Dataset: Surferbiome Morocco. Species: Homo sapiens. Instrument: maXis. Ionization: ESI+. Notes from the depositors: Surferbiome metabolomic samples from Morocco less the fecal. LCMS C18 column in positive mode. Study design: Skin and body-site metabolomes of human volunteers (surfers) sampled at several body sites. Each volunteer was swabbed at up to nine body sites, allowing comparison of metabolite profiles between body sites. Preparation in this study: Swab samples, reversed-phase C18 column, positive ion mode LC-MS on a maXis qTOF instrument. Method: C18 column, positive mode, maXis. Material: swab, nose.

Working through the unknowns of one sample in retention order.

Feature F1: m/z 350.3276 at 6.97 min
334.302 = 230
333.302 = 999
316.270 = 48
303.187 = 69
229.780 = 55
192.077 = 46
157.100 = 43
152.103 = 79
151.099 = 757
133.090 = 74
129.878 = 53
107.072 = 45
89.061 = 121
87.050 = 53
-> Tentatively 2-[2-(2-tridecoxyethoxy)ethoxy]ethanol, CCCCCCCCCCCCCOCCOCCOCCO or a related isomer (C19H40O4, [M+NH4]+). This scan alone may not settle the call.
Possible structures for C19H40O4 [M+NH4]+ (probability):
2-[2-(2-tridecoxyethoxy)ethoxy]ethanol, CCCCCCCCCCCCCOCCOCCOCCO 0.62
none of these 0.38
Assigned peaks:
m/z 107.072 C4H11O3+
m/z 151.099 C6H15O4+
m/z 333.302 C19H41O4+ (loss of NH3)

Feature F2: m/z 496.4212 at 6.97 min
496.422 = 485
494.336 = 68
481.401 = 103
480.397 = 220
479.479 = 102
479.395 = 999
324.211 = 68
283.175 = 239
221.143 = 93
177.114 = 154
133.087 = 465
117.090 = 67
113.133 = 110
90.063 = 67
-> Ion formula probably C26H58NO7+.
Possible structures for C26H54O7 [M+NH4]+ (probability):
3,6,9,12,15,18-Hexaoxadotriacontan-1-ol, CCCCCCCCCCCCCCOCCOCCOCCOCCOCCOCCO 0.38
none of these 0.62
Assigned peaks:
m/z 113.133 C8H17+
m/z 283.175 C12H27O7+
m/z 479.395 C26H55O7+ (loss of NH3)
m/z 496.422 precursor

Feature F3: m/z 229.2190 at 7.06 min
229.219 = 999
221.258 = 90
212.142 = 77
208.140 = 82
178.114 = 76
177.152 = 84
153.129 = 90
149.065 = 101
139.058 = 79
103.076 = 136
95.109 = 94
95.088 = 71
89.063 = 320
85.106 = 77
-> The ion is C14H29O2+. This scan alone may not settle the call.

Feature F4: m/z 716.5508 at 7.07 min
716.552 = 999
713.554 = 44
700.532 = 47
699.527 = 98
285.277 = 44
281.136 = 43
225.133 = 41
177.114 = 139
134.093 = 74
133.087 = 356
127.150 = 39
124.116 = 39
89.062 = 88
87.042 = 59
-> Ion formula probably C36H78NO12+. This spectrum alone may not be enough to confirm it.
Possible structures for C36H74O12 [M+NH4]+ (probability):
CCCCCCCCCCCCCCOCCOCCOCCOCCOCCOCCOCCOCCOCCOCCOCCO 0.21
none of these 0.79
Assigned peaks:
m/z 89.062 C4H9O2+
m/z 127.150 C9H19+
m/z 133.087 C6H13O3+
m/z 177.114 C8H17O4+
m/z 225.133 C9H21O6+
m/z 699.527 C36H75O12+ (loss of NH3)
m/z 716.552 precursor

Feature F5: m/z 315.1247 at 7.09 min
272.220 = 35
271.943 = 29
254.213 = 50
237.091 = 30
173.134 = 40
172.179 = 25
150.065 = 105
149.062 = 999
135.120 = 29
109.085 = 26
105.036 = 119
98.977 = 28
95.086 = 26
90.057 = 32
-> Likely formula C18H18O5 ([M+H]+, ion C18H19O5+). This scan alone may not settle the call.
Possible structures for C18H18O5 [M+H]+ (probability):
Diethylene glycol dibenzoate, O=C(OCCOCCOC(=O)c1ccccc1)c1ccccc1 0.23
none of these 0.77
Assigned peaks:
m/z 149.062 C9H9O2+

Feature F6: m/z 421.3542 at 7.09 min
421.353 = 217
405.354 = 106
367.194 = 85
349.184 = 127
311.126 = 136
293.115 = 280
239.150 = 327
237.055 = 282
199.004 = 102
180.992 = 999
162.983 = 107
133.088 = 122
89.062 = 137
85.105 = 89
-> The ion is C23H49O6+. This scan alone may not settle the call. Much of the strong signal is not assigned to this ion.

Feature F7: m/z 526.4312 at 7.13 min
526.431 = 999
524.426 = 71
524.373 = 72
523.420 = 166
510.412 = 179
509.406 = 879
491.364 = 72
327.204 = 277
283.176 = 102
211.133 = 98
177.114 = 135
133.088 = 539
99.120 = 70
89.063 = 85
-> Ion formula probably C34H56NO3+.
Assigned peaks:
m/z 211.133 C12H19O3+
m/z 509.406 C34H53O3+ (loss of NH3)
m/z 526.431 precursor

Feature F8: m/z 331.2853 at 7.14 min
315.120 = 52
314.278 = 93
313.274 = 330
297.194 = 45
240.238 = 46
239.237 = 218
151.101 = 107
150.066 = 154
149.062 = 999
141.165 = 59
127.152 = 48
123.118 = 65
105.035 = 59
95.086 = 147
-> The ion is C19H39O4+. Much of the strong signal is not assigned to this ion.

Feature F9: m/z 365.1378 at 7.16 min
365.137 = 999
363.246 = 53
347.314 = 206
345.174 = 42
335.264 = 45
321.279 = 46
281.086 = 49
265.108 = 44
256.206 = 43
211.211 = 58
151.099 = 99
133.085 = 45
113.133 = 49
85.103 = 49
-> Ion formula probably C20H22NaO5+. Another ion of the same compound would help confirm this.

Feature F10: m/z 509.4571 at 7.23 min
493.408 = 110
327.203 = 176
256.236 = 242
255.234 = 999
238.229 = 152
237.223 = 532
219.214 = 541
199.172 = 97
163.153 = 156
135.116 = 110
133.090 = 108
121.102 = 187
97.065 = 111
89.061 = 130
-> Ion formula probably C32H61O4+.
Assigned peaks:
m/z 97.065 C6H9O+
m/z 121.102 C9H13+
m/z 199.172 C12H23O2+
m/z 219.214 C16H27+
m/z 237.223 C16H29O+
m/z 255.234 C16H31O2+

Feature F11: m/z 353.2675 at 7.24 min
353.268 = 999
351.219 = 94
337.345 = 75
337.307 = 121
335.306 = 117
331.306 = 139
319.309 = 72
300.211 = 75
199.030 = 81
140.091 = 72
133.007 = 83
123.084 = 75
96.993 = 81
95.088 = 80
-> The ion is C19H38NaO4+. Another ion of the same compound would help confirm this.

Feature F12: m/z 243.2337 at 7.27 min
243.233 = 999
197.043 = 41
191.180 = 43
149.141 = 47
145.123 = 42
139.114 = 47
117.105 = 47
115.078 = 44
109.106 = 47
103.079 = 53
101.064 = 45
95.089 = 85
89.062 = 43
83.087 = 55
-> Ion formula probably C15H31O2+.

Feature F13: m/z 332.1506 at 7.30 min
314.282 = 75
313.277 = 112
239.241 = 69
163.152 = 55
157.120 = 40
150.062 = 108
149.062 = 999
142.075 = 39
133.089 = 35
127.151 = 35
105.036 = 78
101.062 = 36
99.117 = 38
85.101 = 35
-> [M+NH4]+ of C18H18O5; best candidate, uncertain: Diethylene glycol dibenzoate, O=C(OCCOCCOC(=O)c1ccccc1)c1ccccc1. Likely class: Benzene and substituted derivatives. This scan alone may not settle the call.
Possible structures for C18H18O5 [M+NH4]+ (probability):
Diethylene glycol dibenzoate, O=C(OCCOCCOC(=O)c1ccccc1)c1ccccc1 0.64
none of these 0.36
Assigned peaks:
m/z 105.036 C7H5O+
m/z 149.062 C9H9O2+

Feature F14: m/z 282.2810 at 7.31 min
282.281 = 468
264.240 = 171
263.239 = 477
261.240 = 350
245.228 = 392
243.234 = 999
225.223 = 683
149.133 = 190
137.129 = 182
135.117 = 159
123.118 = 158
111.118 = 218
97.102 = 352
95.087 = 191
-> Ion formula probably C18H36NO+.

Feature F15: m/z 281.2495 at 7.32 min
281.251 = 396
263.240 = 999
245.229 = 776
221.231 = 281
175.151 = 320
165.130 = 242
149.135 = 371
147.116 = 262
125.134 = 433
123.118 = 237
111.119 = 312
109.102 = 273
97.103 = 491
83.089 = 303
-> Likely formula C18H32O2 ([M+H]+, ion C18H33O2+). Likely class: Fatty Acyls.
Assigned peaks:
m/z 97.103 C7H13+
m/z 109.102 C8H13+
m/z 111.119 C8H15+
m/z 123.118 C9H15+
m/z 125.134 C9H17+
m/z 147.116 C11H15+
m/z 149.135 C11H17+
m/z 165.130 C11H17O+
m/z 245.229 C18H29+ (loss of 2 H2O)
m/z 263.240 C18H31O+ (loss of H2O)
m/z 281.251 precursor

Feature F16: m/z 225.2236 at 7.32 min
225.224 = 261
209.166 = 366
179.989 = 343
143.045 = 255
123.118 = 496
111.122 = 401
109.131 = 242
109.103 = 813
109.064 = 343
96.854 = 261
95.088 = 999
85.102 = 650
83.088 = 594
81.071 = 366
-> Ion formula probably C15H29O+. Much of the strong signal is not assigned to this ion.

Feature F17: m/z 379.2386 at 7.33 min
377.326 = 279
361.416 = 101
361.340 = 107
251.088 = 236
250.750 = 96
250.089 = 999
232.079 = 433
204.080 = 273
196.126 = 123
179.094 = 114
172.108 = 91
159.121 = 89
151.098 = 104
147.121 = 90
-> [M+NH4]+ of C24H27NO2; best candidate, uncertain: Octocrylene, CCCCC(CC)COC(=O)C(C#N)=C(c1ccccc1)c1ccccc1.

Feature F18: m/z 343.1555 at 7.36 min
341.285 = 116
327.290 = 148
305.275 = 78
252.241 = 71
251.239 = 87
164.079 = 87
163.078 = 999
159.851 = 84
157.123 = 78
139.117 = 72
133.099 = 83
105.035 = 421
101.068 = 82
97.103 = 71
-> Likely Di(propylene glycol) dibenzoate, CC(COCC(C)OC(=O)c1ccccc1)OC(=O)c1ccccc1 or a close isomer (C20H22O5, [M+H]+). Likely class: Benzene and substituted derivatives.
Possible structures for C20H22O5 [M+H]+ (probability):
Di(propylene glycol) dibenzoate, CC(COCC(C)OC(=O)c1ccccc1)OC(=O)c1ccccc1 0.48
2-(2-benzoyloxypropoxy)propyl benzoate, CC(COC(=O)c1ccccc1)OCC(C)OC(=O)c1ccccc1 0.07
3-(3-benzoyloxypropoxy)propyl benzoate, O=C(OCCCOCCCOC(=O)c1ccccc1)c1ccccc1 0.07
3-(2-benzoyloxypropoxy)propyl benzoate, CC(COCCCOC(=O)c1ccccc1)OC(=O)c1ccccc1 0.03
none of these 0.35
Assigned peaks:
m/z 97.103 C7H13+
m/z 105.035 C7H5O+
m/z 157.123 C9H17O2+
m/z 163.078 C10H11O2+

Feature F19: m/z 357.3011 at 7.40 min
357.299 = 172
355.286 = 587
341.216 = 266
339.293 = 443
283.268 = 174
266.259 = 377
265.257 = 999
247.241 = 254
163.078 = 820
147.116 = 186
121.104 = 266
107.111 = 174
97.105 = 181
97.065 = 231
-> The ion is C21H41O4+. Much of the strong signal is not assigned to this ion.

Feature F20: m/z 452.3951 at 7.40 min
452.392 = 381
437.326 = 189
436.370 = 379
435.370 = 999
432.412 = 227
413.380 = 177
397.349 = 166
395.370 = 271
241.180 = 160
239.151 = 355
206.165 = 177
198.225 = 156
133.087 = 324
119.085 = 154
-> Ion formula probably C24H54NO6+. This scan alone may not settle the call.

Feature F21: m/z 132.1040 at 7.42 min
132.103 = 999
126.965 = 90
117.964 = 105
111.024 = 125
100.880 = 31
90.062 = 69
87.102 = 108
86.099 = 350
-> The ion is C6H14NO2+. This scan alone may not settle the call.

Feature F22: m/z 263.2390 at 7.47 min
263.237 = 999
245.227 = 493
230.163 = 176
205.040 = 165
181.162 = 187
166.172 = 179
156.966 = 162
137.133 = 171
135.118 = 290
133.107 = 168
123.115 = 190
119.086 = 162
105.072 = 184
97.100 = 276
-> The ion is C18H31O+.

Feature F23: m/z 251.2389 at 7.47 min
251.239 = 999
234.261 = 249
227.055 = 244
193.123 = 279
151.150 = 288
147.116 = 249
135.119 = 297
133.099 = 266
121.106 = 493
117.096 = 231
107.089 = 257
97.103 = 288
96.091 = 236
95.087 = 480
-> The ion is C17H31O+.

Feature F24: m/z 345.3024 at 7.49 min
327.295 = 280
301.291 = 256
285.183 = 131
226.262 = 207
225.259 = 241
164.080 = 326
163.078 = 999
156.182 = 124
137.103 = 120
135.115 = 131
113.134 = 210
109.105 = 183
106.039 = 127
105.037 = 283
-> Ion formula probably C20H41O4+. Much of the strong signal is not assigned to this ion.

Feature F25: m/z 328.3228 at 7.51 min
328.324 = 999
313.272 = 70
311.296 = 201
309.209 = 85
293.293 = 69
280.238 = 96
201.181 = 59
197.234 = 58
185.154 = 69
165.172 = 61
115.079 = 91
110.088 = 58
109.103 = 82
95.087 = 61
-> Ion formula probably C20H42NO2+.

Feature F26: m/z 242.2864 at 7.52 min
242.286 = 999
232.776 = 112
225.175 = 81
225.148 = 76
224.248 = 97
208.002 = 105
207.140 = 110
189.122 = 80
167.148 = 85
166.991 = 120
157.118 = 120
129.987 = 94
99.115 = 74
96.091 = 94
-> Ion formula probably C16H36N+. This scan alone may not settle the call.

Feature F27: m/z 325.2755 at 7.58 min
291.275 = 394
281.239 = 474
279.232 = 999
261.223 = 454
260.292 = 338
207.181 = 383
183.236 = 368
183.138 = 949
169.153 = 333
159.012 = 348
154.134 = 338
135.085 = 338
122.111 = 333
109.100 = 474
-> Ion formula probably C20H37O3+. Much of the strong signal is not assigned to this ion.

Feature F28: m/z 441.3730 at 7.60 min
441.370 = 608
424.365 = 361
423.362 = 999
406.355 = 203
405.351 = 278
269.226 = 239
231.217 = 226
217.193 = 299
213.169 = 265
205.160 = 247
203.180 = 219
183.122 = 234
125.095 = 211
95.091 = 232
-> Precursor loses H2O to 423.362, 2 H2O to 405.351. No confident formula. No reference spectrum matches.

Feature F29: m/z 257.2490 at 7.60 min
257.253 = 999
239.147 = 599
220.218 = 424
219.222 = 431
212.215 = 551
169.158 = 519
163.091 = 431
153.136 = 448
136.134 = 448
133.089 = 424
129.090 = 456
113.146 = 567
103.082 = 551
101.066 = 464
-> Ion formula probably C16H33O2+. Much of the strong signal is not assigned to this ion.
